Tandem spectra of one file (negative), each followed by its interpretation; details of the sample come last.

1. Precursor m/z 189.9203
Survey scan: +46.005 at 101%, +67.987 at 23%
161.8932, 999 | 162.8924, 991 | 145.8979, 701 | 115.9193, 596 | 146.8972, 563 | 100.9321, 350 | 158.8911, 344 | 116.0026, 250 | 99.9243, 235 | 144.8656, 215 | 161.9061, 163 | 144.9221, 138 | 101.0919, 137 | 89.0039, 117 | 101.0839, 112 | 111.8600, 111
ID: Likely inorganic or metal-containing ion. Confidence 0.80. Retention 2092 s. Energy setting: 21.5.

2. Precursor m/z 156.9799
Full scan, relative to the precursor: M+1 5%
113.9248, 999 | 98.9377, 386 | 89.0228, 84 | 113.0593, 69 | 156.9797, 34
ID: Likely inorganic or metal-containing ion. Confidence 0.80. Retention 2093 s. Energy setting: 21.5.

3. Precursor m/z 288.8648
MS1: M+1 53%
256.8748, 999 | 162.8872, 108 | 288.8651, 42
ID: Likely inorganic or metal-containing ion. A better scan would help confirm this. Confidence 0.78. Retention 2093 s. Energy setting: 21.5.

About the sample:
Species: Solanum lycopersicum
MS platform: Thermo Q Exactive Plus Orbitrap
Study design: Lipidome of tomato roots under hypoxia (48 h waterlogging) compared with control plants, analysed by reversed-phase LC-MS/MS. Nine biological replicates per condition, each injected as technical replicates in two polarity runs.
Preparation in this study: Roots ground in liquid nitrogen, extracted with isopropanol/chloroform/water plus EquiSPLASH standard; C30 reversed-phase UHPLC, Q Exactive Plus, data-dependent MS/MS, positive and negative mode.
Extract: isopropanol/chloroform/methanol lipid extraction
Method: C30 reversed phase, negative mode
Material: roots
Strain: Moneymaker
Treatment: hypoxia (48 h waterlogging)
Data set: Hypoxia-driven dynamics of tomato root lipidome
